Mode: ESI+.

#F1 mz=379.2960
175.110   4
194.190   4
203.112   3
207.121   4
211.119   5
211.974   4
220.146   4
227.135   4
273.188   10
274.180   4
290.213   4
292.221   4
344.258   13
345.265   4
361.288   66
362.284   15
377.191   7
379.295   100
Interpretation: Best ion formula, uncertain: C22H39N2O3+. RT 263 s.

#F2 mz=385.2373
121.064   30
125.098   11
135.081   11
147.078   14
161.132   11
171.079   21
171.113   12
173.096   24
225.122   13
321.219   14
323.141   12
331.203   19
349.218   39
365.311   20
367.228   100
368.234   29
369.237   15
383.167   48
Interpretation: Composition C24H33O4+; not identified further. RT 274 s.

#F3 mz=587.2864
81.069   7 (C6H9+)
135.085   6
173.133   7
175.145   7
178.041   7
185.159   7
203.148   6
225.176   7
267.177   6
287.142   6 (C21H19O+)
288.105   7 (C10H16N4O6+•)
299.139   61 (C17H19N2O3+)
300.140   16
489.316   6
558.005   7
585.267   10
585.350   9
587.282   100 (C33H39N4O6+ precursor)
Interpretation: Best ion formula, uncertain: C33H39N4O6+. Estimated probability 0.65. RT 276 s.
Possible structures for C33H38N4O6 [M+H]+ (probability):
  CC=C1C(=Cc2[nH]c(C=c3[nH]c(=CC4=NC(=O)C(CC)=C4C)c(C)c3CCC(=O)O)c(CCC(=O)O)c2C)N=C(O)C1C (0.14)
  other (0.86)

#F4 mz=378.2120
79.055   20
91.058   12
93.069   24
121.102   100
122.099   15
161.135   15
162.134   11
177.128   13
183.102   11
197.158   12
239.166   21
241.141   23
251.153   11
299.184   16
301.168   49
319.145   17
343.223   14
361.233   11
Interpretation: Composition C17H32NO8+; not identified further. This scan alone may not settle the call. RT 276 s.

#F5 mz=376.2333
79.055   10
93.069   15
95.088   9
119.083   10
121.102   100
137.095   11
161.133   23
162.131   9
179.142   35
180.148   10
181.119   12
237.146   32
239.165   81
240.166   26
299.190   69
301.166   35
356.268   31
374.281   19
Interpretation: Composition C18H34NO7+; not identified further. This scan alone may not settle the call. RT 277 s.

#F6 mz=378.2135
79.053   13 (C6H7+)
93.070   21 (C7H9+)
121.101   100 (C9H13+)
138.134   13
177.128   24 (C12H17O+)
237.148   10 (C14H21O3+)
238.028   12
240.164   13
241.144   20 (C13H21O4+)
290.209   15
299.184   11 (C16H27O5+)
301.164   60 (C15H25O6+)
301.230   11
302.177   15
319.148   26
344.256   17
361.278   35
375.183   13
Interpretation: Likely formula C17H28O8 ([M+NH4]+, ion C17H32NO8+). This scan alone may not settle the call. Estimated probability 0.90. RT 275 s.
Possible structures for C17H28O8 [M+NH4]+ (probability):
  [5-acetyloxy-3,3-bis(2-acetyloxyethyl)pentyl] acetate, CC(=O)OCCC(CCOC(C)=O)(CCOC(C)=O)CCOC(C)=O (0.13)
  4,6,8-triacetyloxynonan-2-yl acetate, CC(=O)OC(C)CC(CC(CC(C)OC(C)=O)OC(C)=O)OC(C)=O (0.10)
  [(2R,3R,4R,5S)-3,4,5-triacetyloxynonan-2-yl] acetate, CCCCC(OC(C)=O)C(OC(C)=O)C(OC(C)=O)C(C)OC(C)=O (0.05)
  other (0.72)

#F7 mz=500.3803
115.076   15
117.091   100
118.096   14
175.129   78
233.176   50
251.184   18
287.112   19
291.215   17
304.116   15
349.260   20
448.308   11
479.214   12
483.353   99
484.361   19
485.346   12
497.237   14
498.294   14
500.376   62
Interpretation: [M+NH4]+ of C24H50O9; best candidate, uncertain: PPG (8), CC(O)COC(C)COC(C)COC(C)COC(C)COC(C)COC(C)COC(C)CO. RT 262 s.

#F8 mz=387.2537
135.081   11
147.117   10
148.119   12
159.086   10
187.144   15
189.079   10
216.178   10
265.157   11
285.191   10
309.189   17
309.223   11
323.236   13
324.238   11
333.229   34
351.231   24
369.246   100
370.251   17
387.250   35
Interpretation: Best ion formula, uncertain: C24H35O4+. RT 268 s.

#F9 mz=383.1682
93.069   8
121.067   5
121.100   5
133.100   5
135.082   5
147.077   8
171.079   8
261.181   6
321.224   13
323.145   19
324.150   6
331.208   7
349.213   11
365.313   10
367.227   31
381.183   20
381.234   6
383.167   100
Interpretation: Best ion formula, uncertain: C17H28NaO8+. This scan alone may not settle the call. RT 274 s.

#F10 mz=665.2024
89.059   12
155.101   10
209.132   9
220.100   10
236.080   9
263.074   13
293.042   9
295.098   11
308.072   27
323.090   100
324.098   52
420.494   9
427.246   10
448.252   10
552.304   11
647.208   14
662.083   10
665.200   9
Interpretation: Candidate ion formulas, none certain: C26H37N2O18+ (71% of fragment height). Fragments with one fitting formula: 89.059 C4H9O2+. RT 267 s.

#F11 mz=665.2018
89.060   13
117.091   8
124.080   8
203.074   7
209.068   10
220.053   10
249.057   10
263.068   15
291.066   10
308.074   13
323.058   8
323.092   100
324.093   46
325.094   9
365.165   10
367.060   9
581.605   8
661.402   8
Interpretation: Fragments with one fitting formula: 117.091 C6H13O2+, 89.060 C4H9O2+. RT 266 s.

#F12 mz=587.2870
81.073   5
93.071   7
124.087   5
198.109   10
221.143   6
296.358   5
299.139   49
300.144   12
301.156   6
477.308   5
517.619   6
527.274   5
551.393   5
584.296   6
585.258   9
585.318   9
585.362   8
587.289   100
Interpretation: Best ion formula, uncertain: C33H39N4O6+. RT 276 s.

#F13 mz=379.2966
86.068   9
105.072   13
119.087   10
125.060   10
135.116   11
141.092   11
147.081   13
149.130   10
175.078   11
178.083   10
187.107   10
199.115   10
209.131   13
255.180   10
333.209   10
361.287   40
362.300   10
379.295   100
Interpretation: Best ion formula, uncertain: C22H39N2O3+. This scan alone may not settle the call. RT 262 s.

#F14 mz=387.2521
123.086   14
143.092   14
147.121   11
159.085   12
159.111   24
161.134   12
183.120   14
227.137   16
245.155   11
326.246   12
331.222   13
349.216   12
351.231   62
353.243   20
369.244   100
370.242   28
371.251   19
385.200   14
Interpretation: Best ion formula, uncertain: C24H35O4+. Much of the strong signal is not assigned to this ion. RT 267 s.

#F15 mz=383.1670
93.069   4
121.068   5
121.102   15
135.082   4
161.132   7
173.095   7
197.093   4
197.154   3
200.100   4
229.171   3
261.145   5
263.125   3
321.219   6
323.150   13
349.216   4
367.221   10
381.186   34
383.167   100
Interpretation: Best ion formula, uncertain: C17H28NaO8+. This scan alone may not settle the call. RT 275 s.

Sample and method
Species: Homo sapiens
MS platform: maXis impact HD
Preparation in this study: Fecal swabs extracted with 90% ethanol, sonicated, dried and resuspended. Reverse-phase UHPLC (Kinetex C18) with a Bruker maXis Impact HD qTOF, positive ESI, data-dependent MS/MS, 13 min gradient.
Material: stool (fecal swab)
Method: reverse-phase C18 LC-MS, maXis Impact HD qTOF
Extract: 90% ethanol-water
Dataset: American Gut Phase 1 - Metabolomics
Accession: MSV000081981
